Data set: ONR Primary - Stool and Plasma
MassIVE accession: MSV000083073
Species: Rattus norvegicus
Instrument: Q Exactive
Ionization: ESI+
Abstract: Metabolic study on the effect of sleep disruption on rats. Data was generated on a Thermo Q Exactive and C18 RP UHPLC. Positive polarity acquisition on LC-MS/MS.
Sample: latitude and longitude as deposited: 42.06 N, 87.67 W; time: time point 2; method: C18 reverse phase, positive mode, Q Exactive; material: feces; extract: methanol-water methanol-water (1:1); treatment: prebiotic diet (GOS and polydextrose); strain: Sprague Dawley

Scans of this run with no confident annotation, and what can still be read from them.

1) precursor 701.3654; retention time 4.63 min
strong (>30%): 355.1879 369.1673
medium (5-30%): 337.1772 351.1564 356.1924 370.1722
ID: Peaks explained: 369.1673 C20H26NaO5+, 355.1879 C20H28NaO4+, 351.1564 C20H24NaO4+, 337.1772 C20H26NaO3+. Best ion formula, uncertain: C40H54NaO9+. Confidence 0.60.

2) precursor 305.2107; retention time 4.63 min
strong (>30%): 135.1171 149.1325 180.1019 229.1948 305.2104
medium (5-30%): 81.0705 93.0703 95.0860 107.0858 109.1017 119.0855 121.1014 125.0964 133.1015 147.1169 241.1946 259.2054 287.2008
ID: Losses from the precursor: CH2O2 to 259.2054, CH2O2 + H2O to 241.1946. Peaks explained: 229.1948 C17H25+, 149.1325 C11H17+. Ion formula C19H29O3+; adduct and structure open. Confidence 1.00.

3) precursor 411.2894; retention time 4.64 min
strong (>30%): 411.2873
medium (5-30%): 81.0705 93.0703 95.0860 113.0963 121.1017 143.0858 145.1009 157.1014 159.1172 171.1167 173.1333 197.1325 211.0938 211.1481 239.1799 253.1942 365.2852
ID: Losses from the precursor: CH2O2 to 365.2852. Fragments with one fitting formula: 159.1172 C12H15+, 145.1009 C11H13+, 113.0963 C7H13O+, 93.0703 C7H9+, 81.0705 C6H9+. Formula: undetermined. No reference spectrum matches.

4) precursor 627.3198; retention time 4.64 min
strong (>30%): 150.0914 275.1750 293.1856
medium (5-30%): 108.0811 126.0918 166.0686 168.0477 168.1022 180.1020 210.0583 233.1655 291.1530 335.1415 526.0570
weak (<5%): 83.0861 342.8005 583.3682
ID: Ion C33H47N4O6S+, likely [M+H]+ of C33H46N4O6S; structure open. Confidence 0.81.

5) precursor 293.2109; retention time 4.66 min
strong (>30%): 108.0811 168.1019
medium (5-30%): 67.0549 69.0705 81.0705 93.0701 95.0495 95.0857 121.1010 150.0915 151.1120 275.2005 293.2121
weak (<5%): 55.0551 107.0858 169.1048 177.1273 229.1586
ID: Losses from the precursor: H2O to 275.2005. Fragment formulas: 275.2005 C18H27O2+, 151.1120 C10H15O+. Ion formula C18H29O3+; adduct and structure open. Some main peaks are unassigned, so the spectrum may be mixed.

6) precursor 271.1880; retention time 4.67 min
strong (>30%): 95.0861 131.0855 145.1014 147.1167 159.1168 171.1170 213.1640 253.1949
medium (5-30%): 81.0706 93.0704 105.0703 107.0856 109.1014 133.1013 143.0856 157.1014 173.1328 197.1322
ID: Formula: undetermined. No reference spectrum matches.

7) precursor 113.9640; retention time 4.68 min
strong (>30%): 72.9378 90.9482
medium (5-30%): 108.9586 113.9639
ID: Reads as iron adduct ion (FeC2H4NO+). Confidence 0.97.

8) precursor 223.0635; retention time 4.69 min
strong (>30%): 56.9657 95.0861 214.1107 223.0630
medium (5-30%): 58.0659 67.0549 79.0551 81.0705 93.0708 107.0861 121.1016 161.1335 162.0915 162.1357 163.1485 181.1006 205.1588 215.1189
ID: Fragments with one fitting formula: 107.0861 C8H11+, 95.0861 C7H11+, 81.0705 C6H9+. Formula: undetermined. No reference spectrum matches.

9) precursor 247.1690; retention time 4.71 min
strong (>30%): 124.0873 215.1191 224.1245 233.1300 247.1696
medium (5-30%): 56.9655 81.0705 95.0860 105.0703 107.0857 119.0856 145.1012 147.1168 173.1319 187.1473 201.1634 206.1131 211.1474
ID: Losses from the precursor: 2 H2O to 211.1474, CH2O2 to 201.1634, C2H4O2 to 187.1473. Peaks explained: 119.0856 C9H11+, 105.0703 C8H9+. Ion formula C16H23O2+; adduct and structure open.

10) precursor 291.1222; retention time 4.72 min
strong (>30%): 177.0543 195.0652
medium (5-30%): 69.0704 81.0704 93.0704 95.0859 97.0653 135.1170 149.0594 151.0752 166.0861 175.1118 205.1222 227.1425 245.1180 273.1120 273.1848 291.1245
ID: Losses from the precursor: H2O to 273.1120, CH2O2 to 245.1180. Ion C16H19O5+, likely [M+H]+ of C16H18O5; structure open. Confidence 0.78.

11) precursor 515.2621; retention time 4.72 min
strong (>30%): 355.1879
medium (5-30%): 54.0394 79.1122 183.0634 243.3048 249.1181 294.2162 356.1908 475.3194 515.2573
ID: Main product ions: 355.1879 C20H28NaO4+, 183.0634 C7H12NaO4+. Best ion formula, uncertain: C27H40NaO8+. Confidence 0.83.

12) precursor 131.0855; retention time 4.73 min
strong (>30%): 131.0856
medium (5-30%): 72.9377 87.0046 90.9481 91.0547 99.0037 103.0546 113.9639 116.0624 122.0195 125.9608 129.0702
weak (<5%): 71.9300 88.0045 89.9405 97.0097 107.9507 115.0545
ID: Losses from the precursor: C2H4 to 103.0546. Fragments with one fitting formula: 129.0702 C10H9+, 115.0545 C9H7+, 103.0546 C8H7+, 91.0547 C7H7+. Formula: undetermined. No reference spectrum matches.

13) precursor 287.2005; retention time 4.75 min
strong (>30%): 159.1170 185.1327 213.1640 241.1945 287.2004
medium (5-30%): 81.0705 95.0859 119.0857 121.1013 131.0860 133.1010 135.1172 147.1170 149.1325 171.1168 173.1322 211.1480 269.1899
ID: Losses from the precursor: H2O to 269.1899, CH2O2 to 241.1945. Peaks explained: 213.1640 C16H21+, 185.1327 C14H17+, 159.1170 C12H15+, 147.1170 C11H15+, 133.1010 C10H13+, 95.0859 C7H11+. Ion formula C19H27O2+; adduct and structure open. Confidence 1.00.

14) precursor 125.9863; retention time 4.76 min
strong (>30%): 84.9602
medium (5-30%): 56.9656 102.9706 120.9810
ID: Reads as calcium adduct ion (CaC3H4NO2+). Confidence 0.65.

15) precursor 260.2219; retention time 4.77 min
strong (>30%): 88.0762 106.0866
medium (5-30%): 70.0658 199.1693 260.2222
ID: Peaks explained: 199.1693 C12H23O2+, 106.0866 C4H12NO2+, 88.0762 C4H10NO+, 70.0658 C4H8N+. Likely N,N-bis(2-hydroxyethyl)decanamide, CCCCCCCCCC(=O)N(CCO)CCO (C14H29NO3, [M+H]+). Confidence 0.77.
Ranked candidates for C14H29NO3 [M+H]+: N,N-bis(2-hydroxyethyl)decanamide, CCCCCCCCCC(=O)N(CCO)CCO: 0.77; something else: 0.23

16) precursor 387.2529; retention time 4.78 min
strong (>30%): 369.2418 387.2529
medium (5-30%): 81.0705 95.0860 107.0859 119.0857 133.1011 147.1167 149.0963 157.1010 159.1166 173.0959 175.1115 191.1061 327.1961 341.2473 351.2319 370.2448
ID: Losses from the precursor: 2 H2O to 351.2319. Fragment formulas: 351.2319 C24H31O2+, 175.1115 C12H15O+, 173.0959 C12H13O+. Ion C24H35O4+, likely [M+H]+ of C24H34O4; structure open.

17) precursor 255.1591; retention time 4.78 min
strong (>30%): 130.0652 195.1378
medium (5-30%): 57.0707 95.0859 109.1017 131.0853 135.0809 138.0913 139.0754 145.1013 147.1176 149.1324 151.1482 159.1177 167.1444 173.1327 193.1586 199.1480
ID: Losses from the precursor: C2H4O2 to 195.1378, C6H10O4 to 109.1017. Ion C14H23O4+, likely [M+H]+ of C14H22O4; structure open. This scan alone may not settle the call. Confidence 0.85.

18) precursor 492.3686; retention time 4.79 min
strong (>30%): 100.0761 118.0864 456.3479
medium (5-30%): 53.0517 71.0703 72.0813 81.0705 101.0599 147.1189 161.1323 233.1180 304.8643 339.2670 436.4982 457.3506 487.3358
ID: Losses from the precursor: 2 H2O to 456.3479. [M+H]+ of C29H49NO5; a weak lead is Val-DCA, CC(C)C(NC(=O)CCC(C)C1CCC2C3CCC4CC(O)CCC4(C)C3CC(O)C12C)C(=O)O or something close to it. Likely class: Steroids and steroid derivatives. Confidence 0.68.

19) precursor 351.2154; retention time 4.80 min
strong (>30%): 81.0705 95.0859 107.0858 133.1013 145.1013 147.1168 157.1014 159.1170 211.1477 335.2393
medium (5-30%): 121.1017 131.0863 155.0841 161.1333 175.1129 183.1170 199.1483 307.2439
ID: Assigned ions: 159.1170 C12H15+, 157.1014 C12H13+, 145.1013 C11H13+, 107.0858 C8H11+. Best ion formula, uncertain: C20H31O5+. Confidence 0.64.

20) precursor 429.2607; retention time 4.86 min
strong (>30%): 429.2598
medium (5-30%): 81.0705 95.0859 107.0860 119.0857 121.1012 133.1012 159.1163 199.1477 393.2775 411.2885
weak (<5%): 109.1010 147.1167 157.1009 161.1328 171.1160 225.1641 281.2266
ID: Ion C24H38NaO5+, likely [M+Na]+ of C24H38O5; structure open. This scan alone may not settle the call. Confidence 0.92.
Ranked candidates for C24H38O5 [M+Na]+: 3-Dehydrocholic acid, CC(CCC(=O)O)C1CCC2C3C(O)CC4CC(=O)CCC4(C)C3CC(O)C12C: 0.20; 3alpha,6beta,7beta-Trihydroxy-5beta-chol-22-en-24-oic Acid, CC(C=CC(=O)O)C1CCC2C3C(O)C(O)C4CC(O)CCC4(C)C3CCC12C: 0.14; something else: 0.66

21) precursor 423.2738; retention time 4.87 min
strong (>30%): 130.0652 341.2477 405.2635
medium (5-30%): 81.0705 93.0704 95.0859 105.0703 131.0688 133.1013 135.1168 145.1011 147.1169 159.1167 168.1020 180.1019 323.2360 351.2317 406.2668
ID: Losses from the precursor: H2O to 405.2635. Ion C24H39O6+, likely [M+H]+ of C24H38O6; structure open. This scan alone may not settle the call. Confidence 0.89.

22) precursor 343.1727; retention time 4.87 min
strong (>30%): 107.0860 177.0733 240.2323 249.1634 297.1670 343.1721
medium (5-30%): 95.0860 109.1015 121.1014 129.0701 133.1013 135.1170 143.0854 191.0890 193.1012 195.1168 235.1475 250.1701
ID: Losses from the precursor: CH2O2 to 297.1670. Peaks explained: 297.1670 C20H25S+, 177.0733 C11H13S+. Best ion formula, uncertain: C21H27O2S+. Confidence 0.58.

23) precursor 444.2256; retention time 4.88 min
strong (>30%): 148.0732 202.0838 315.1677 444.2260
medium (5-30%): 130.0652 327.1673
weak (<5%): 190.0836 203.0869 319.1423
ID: Best ion formula, uncertain: C25H31N3NaO3+. This scan alone may not settle the call. Confidence 0.87.

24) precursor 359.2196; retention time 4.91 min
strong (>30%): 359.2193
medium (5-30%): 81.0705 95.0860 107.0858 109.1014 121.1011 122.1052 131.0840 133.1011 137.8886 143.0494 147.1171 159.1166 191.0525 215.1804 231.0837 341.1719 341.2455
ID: Fragments: 95.0860 C7H11+, 81.0705 C6H9+. Best ion formula, uncertain: C20H32NaO4+. Confidence 0.77.

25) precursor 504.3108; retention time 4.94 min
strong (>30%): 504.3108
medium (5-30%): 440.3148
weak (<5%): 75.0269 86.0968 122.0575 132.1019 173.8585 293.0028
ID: Fragments with one fitting formula: 132.1019 C6H14NO2+, 86.0968 C5H12N+. Formula: undetermined. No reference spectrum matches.
